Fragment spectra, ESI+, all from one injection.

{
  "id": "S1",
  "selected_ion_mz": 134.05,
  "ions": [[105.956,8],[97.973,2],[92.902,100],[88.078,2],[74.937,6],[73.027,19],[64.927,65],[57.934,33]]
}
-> Reads as inorganic or metal-containing ion. Retention time: 12.6 min.

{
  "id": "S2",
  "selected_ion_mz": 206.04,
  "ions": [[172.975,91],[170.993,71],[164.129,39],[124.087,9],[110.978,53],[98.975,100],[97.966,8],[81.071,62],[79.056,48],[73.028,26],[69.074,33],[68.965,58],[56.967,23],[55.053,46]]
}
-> Reads as inorganic or metal-containing ion. This scan alone may not settle the call. Retention time: 12.7 min.

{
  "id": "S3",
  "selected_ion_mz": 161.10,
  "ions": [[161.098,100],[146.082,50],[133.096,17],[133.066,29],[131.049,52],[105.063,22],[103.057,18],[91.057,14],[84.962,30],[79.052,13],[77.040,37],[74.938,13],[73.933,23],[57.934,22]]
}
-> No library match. Formula: undetermined. Retention time: 12.7 min.

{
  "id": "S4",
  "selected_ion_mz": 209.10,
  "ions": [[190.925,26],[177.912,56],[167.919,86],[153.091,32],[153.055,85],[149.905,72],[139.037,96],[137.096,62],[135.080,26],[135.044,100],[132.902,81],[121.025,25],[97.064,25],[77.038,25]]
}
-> Reads as inorganic or metal-containing ion. This scan alone may not settle the call. Retention time: 12.8 min.

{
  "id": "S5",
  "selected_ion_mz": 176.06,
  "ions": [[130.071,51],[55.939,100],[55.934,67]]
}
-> Reads as inorganic or metal-containing ion. This scan alone may not settle the call. Retention time: 12.8 min.

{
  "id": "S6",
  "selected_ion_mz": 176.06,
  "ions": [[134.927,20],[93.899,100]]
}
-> Reads as inorganic or metal-containing ion. This scan alone may not settle the call. Retention time: 12.9 min.

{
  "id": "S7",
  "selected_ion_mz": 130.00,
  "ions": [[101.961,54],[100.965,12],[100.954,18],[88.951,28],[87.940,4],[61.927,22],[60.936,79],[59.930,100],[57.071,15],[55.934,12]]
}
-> Reads as inorganic or metal-containing ion. Retention time: 12.9 min.

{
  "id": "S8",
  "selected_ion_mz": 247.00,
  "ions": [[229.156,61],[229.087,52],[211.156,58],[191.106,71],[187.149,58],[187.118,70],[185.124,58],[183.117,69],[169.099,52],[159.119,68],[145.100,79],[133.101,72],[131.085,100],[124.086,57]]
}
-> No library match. Formula: undetermined. Retention time: 12.9 min.

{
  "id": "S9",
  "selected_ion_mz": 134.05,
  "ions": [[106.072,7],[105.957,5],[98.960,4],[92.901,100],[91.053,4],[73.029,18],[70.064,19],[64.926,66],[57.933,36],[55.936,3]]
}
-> Reads as inorganic or metal-containing ion. This scan alone may not settle the call. Retention time: 13.0 min.

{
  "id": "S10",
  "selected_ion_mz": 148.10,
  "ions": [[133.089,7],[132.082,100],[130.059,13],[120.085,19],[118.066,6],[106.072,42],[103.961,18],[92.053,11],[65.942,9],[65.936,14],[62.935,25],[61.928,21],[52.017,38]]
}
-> Reads as inorganic or metal-containing ion. This scan alone may not settle the call. Retention time: 13.1 min.

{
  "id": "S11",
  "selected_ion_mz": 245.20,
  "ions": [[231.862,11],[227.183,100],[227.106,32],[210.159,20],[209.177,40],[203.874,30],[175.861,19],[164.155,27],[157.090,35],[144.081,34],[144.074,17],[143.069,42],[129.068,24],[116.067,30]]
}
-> Reads as inorganic or metal-containing ion. This scan alone may not settle the call. Retention time: 13.1 min.

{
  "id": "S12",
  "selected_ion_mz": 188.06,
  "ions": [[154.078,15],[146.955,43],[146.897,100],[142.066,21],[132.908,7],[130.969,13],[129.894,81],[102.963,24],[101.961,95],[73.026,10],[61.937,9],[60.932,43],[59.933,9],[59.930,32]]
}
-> Reads as inorganic or metal-containing ion. Retention time: 13.1 min.

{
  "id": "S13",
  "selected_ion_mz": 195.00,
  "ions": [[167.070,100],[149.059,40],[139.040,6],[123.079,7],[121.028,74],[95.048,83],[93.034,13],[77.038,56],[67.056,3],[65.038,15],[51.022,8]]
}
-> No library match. Formula: undetermined. Retention time: 13.3 min.

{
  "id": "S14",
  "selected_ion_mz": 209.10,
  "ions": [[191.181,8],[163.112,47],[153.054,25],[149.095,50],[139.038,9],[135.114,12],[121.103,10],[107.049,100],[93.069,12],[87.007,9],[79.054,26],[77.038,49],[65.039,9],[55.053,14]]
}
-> Reads as inorganic or metal-containing ion. This scan alone may not settle the call. Retention time: 13.3 min.

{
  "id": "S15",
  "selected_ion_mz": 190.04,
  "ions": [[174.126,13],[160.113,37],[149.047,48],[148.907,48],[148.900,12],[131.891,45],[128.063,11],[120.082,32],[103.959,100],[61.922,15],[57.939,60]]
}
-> Reads as inorganic or metal-containing ion. This scan alone may not settle the call. Retention time: 13.3 min.

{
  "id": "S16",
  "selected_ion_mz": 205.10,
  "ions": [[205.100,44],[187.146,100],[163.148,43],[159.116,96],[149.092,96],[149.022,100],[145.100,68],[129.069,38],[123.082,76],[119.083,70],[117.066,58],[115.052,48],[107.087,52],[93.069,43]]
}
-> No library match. Formula: undetermined. Retention time: 13.4 min.

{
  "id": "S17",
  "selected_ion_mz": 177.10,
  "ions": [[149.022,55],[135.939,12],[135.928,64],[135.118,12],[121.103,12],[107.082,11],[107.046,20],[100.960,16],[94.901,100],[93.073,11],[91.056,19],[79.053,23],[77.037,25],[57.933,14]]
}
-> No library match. Formula: undetermined. Retention time: 13.4 min.

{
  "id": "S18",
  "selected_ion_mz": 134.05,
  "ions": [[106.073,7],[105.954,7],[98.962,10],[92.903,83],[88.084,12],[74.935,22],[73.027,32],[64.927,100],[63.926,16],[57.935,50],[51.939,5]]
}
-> Reads as inorganic or metal-containing ion. Retention time: 13.5 min.

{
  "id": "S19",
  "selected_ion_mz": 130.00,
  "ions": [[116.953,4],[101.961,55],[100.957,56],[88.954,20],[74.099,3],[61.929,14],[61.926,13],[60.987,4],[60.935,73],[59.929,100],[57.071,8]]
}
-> Reads as inorganic or metal-containing ion. Retention time: 13.5 min.

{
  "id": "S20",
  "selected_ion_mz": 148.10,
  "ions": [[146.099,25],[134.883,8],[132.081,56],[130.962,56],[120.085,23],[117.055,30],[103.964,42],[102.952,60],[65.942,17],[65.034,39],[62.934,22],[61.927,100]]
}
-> Reads as inorganic or metal-containing ion. Retention time: 13.6 min.

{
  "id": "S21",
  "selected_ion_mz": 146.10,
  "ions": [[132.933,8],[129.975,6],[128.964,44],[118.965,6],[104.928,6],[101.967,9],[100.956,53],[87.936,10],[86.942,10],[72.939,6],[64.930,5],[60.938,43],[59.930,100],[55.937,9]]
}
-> Reads as inorganic or metal-containing ion. Retention time: 13.6 min.

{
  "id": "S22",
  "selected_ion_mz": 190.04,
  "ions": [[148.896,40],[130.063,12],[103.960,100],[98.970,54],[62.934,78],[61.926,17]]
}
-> Reads as inorganic or metal-containing ion. This scan alone may not settle the call. Retention time: 13.7 min.

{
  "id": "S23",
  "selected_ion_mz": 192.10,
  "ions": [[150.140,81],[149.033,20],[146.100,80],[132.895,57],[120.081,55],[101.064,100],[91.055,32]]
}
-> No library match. Formula: undetermined. Retention time: 13.7 min.

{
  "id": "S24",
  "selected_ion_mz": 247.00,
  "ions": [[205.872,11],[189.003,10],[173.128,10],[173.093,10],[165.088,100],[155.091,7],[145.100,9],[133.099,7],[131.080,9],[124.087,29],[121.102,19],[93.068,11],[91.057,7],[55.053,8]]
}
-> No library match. Formula: undetermined. Retention time: 13.7 min.

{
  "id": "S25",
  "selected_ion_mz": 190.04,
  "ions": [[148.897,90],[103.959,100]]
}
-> Reads as inorganic or metal-containing ion. This scan alone may not settle the call. Retention time: 13.7 min.

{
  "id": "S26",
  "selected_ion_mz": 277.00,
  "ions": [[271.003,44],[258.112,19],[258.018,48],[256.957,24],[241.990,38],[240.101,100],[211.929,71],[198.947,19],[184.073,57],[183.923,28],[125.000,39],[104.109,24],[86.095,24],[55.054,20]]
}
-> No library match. Formula: undetermined. Retention time: 13.8 min.

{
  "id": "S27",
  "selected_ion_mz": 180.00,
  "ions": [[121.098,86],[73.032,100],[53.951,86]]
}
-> Reads as inorganic or metal-containing ion. This scan alone may not settle the call. Retention time: 13.8 min.

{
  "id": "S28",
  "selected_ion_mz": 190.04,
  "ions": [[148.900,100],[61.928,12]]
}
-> Reads as inorganic or metal-containing ion. This scan alone may not settle the call. Retention time: 13.9 min.

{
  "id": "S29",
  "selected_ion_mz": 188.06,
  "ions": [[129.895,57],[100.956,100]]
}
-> Reads as inorganic or metal-containing ion. This scan alone may not settle the call. Retention time: 14.0 min.

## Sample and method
Species: Mus musculus
Mass spectrometer: ABI Sciex 5600 TripleTOF
This injection: genotype: wild type; treatment: PCB126; material: serum; chromatography: Reversed phase; ACQUITY UPLC BEH C18 (100 x 2.1mm,1.7um)
Dataset: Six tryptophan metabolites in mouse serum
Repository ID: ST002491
